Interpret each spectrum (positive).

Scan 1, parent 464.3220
81.070:3 95.086:3 107.086:2 119.085:2 144.102:6[C7H14NO2+] 236.149:31[C10H22NO5+] 383.185:3 400.269:15[C21H38NO6+ loss of C2H8O2] 401.197:3 411.175:2 414.285:13[C22H40NO6+ loss of CH6O2] 429.188:4 432.296:100[C22H42NO7+ loss of CH4O] 447.204:3
ID: Tentative composition C23H46NO8+. Estimated probability 0.57. Observed at 7.2 min.

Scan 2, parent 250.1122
134.046:4[C5H4N5+ loss of C6H12S] 165.023:3 182.049:100[C6H8N5S+ loss of C5H8] 194.049:17[C7H8N5S+ loss of C4H8] 250.112:55[precursor]
ID: [M+H]+ of C11H15N5S; best candidate, uncertain: N-(3-methylbut-2-enyl)-2-methylsulfanyl-7H-purin-6-amine, CSc1nc(NCC=C(C)C)c2[nH]cnc2n1. Estimated probability 0.61. Observed at 7.2 min.
Candidates for C11H15N5S [M+H]+, with the chance of each: N-(3-methylbut-2-enyl)-2-methylsulfanyl-7H-purin-6-amine, CSc1nc(NCC=C(C)C)c2[nH]cnc2n1 61%; other 39%

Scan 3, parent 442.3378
97.065:2 99.080:4[C6H11O+] 101.096:3 115.075:8[C6H11O2+] 117.091:100[C6H13O2+] 175.133:40[C9H19O3+] 233.175:11[C12H25O4+] 251.185:5[C12H27O5+ loss of C9H21NO3] 407.163:2 425.311:11[C21H45O8+ loss of NH3]
ID: Likely PPG (7), CC(O)COC(C)COC(C)COC(C)COC(C)COC(C)COC(C)CO (C21H44O8, [M+NH4]+). Class: Organooxygen compounds. Estimated probability 0.75. Observed at 7.0 min.
Candidates for C21H44O8 [M+NH4]+, with the chance of each: PPG (7), CC(O)COC(C)COC(C)COC(C)COC(C)COC(C)COC(C)CO 75%; CC(O)COCC(C)OCC(C)OCC(C)OCC(C)OCC(C)OCC(C)O 4%; other 21%

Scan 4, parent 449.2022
87.044:84[C4H7O2+] 105.055:17[C4H9O3+] 155.070:100[C8H11O3+] 173.081:34[C8H13O4+] 184.133:3 191.091:19[C8H15O5+] 241.106:7[C12H17O5+] 259.117:17[C12H19O6+ loss of C8H14O5] 277.128:6[C12H21O7+ loss of C8H12O4]
ID: [M+H]+ of C20H32O11; best candidate, uncertain: CC(O)CC(=O)OC(C)CC(=O)OC(C)CC(=O)OC(C)CC(=O)OC(C)CC(=O)O. Class: Carboxylic acids and derivatives. Estimated probability 0.52. Observed at 7.2 min.
Candidates, with the chance of each: CC(O)CC(=O)OC(C)CC(=O)OC(C)CC(=O)OC(C)CC(=O)OC(C)CC(=O)O as [M+H]+ 52%; CC(O)CC(=O)OC(C)CC(=O)OCC(OC(=O)CC(C)OC(=O)CC(C)O)C(O)CO as [M+H-H2O]+ 6%; CC(O)CC(=O)OC(C)CC(=O)OCC(O)C(O)COC(=O)CC(C)OC(=O)CC(C)O as [M+H-H2O]+ 5%; CC(O)CC(=O)OC(C)CC(=O)OC(CO)C(CO)OC(=O)CC(C)OC(=O)CC(C)O as [M+H-H2O]+ 5%; CC(O)CC(=O)OCC(OC(=O)CC(C)O)C(COC(=O)CC(C)O)OC(=O)CC(C)O as [M+H-H2O]+ 4%; other 28%

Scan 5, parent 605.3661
81.070:3 93.070:4 95.049:4 99.044:3 109.065:4 120.081:3 123.080:4 125.060:3 133.101:5 135.080:3 137.060:3 139.076:3 145.101:4 149.096:4 157.101:3 171.115:3 190.087:3 275.139:49[C15H19N2O3+] 332.197:10[C18H26N3O3+] 360.192:100[C19H26N3O4+] 445.245:74[C23H33N4O5+ loss of C7H16N2O2] 544.313:5[C28H42N5O6+ loss of C2H7NO]
ID: Tentative composition C30H49N6O7+. Estimated probability 0.58. Observed at 6.8 min.

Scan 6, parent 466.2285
87.044:56[C4H7O2+] 105.055:13[C4H9O3+] 155.070:100[C8H11O3+] 173.081:37[C8H13O4+] 191.091:18[C8H15O5+] 241.107:11[C12H17O5+] 259.118:33[C12H19O6+] 277.128:17[C12H21O7+ loss of C8H15NO4] 345.154:7[C16H25O8+ loss of C4H11NO3] 363.165:5[C16H27O9+ loss of C4H9NO2]
ID: Likely CC(O)CC(=O)OC(C)CC(=O)OC(C)CC(=O)OC(C)CC(=O)OC(C)CC(=O)O (C20H32O11, [M+NH4]+). Class: Carboxylic acids and derivatives. Estimated probability 0.74. Observed at 7.3 min.
Candidates for C20H32O11 [M+NH4]+, with the chance of each: CC(O)CC(=O)OC(C)CC(=O)OC(C)CC(=O)OC(C)CC(=O)OC(C)CC(=O)O 74%; other 26%

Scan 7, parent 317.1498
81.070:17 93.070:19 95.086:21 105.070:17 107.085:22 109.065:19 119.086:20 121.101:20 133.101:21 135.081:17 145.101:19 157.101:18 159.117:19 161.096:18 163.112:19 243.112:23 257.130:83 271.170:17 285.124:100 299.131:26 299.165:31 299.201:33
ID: Precursor loses CH4O to 285.124. Small ions: 163.112 C11H15O+, 159.117 C12H15+, 157.101 C12H13+, 119.086 C9H11+, 109.065 C7H9O+, 107.085 C8H11+, 105.070 C8H9+, 95.086 C7H11+, 93.070 C7H9+, 81.070 C6H9+. Observed at 7.0 min.

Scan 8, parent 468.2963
95.049:69[C6H7O+] 95.085:60[C7H11+] 105.070:100[C8H9+] 107.085:72[C8H11+] 109.065:64[C7H9O+] 119.086:59[C9H11+] 121.101:55 123.080:58 135.080:58 145.101:61 149.096:75[C10H13O+] 157.101:59[C12H13+] 171.117:55[C13H15+] 191.107:70[C12H15O2+] 226.108:69[C11H16NO4+] 257.154:57[C17H21O2+] 297.185:63 357.206:70[C22H29O4+ loss of C3H13NO3] 415.167:56 419.246:74 433.179:99 451.197:60
ID: Tentative composition C25H42NO7+. Estimated probability 0.77. Observed at 7.2 min.

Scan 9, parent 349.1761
95.049:4[C6H7O+] 95.086:4 107.086:5[C8H11+] 109.065:3 119.086:4 121.101:4 123.080:4 133.101:3 149.096:3 229.134:7[C14H17N2O+ loss of C4H8O4] 240.102:4[C15H14NO2+ loss of C3H11NO3] 243.113:11[C14H15N2O2+ loss of C4H10O3] 243.138:4 257.129:81[C15H17N2O2+ loss of C3H8O3] 271.133:3 285.123:100[C16H17N2O3+ loss of C2H8O2] 285.187:4 303.159:4 313.180:4 317.150:43[C17H21N2O4+ loss of CH4O] 331.154:6 331.191:8
ID: C18H25N2O5+; most likely C18H24N2O5 as [M+H]+. No structure assigned. Estimated probability 0.90. Observed at 7.0 min.

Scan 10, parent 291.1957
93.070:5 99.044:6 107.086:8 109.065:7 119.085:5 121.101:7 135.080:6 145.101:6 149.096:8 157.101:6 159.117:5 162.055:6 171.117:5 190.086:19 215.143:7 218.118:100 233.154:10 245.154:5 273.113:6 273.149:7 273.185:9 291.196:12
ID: The ion is C18H27O3+. Some main peaks are unassigned, so the spectrum may be mixed. Observed at 7.0 min.

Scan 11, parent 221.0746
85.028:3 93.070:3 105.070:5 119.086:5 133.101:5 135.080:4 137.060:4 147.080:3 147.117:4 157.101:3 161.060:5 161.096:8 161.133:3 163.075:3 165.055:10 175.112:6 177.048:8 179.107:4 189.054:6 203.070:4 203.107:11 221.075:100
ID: Tentative composition C11H13N2OS+. The call may need more than this one scan. Observed at 6.9 min.

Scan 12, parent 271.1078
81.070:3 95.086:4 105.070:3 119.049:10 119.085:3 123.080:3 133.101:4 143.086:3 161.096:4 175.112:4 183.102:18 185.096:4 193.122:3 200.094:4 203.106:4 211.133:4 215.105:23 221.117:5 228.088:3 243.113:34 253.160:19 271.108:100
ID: C15H15N2O3+; most likely C15H14N2O3 as [M+H]+. No structure assigned. Observed at 7.3 min.

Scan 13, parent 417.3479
81.070:9[C6H9+] 93.070:8[C7H9+] 95.049:8[C6H7O+] 95.086:11[C7H11+] 107.086:13[C8H11+] 109.065:10[C7H9O+] 109.101:9[C8H13+] 114.091:70[C6H12NO+] 119.086:9[C9H11+] 121.101:12 123.080:11 131.118:84[C6H15N2O+] 133.101:8 135.080:16 145.101:9 149.096:10[C10H13O+] 199.180:21[C11H23N2O+] 349.285:25[C21H37N2O2+ loss of C5H8] 353.175:8 371.186:9 399.180:17 417.348:100[precursor]
ID: Tentative composition C26H45N2O2+. Estimated probability 0.67. Observed at 6.9 min.

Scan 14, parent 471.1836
127.037:1 195.063:25[C8H12NaO4+] 213.073:17[C8H14NaO5+] 281.099:44[C12H18NaO6+ loss of C8H14O5] 299.110:26[C12H20NaO7+ loss of C8H12O4] 367.136:18[C16H24NaO8+ loss of C4H8O3] 385.147:16[C16H26NaO9+ loss of C4H6O2] 471.184:100[precursor]
ID: Likely CC(O)CC(=O)OC(C)CC(=O)OC(C)CC(=O)OC(C)CC(=O)OC(C)CC(=O)O (C20H32O11, [M+Na]+). Estimated probability 0.78. Observed at 7.3 min.
Candidates for C20H32O11 [M+Na]+, with the chance of each: CC(O)CC(=O)OC(C)CC(=O)OC(C)CC(=O)OC(C)CC(=O)OC(C)CC(=O)O 78%; other 22%

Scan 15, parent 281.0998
81.070:6[C6H9+] 93.070:8[C7H9+ loss of C5H9NaO6] 95.086:6[C7H11+ loss of C5H7NaO6] 99.044:11[C5H7O2+ loss of C7H11NaO4] 107.086:7[C8H11+ loss of C4H7NaO6] 109.065:7[C7H9O+ loss of C5H9NaO5] 109.101:6[C8H13+ loss of C4H5NaO6] 119.086:8[C9H11+ loss of C3H7NaO6] 133.101:6 151.075:10[C9H11O2+ loss of C3H7NaO4] 175.112:7 179.107:7[C11H15O2+ loss of CH3NaO4] 189.127:9 203.107:7 217.123:7 218.126:12 221.117:7 237.110:9[C11H18NaO4+ loss of CO2] 245.154:7 263.090:100[C12H16NaO5+ loss of H2O] 263.164:14 281.100:45[precursor]
ID: C12H18NaO6+; most likely C12H18O6 as [M+Na]+. No structure assigned. Estimated probability 0.90. Observed at 6.9 min.

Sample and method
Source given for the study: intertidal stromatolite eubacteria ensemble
Acquired on: Q Exactive
Preparation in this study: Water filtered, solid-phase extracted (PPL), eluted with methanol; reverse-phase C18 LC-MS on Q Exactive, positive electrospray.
Sample: site: S7; setting: stromatolite barrage pool; material: pool water (dissolved organic matter); extract: methanol (100%); method: C18 reverse phase, positive ESI, Q Exactive
Dataset: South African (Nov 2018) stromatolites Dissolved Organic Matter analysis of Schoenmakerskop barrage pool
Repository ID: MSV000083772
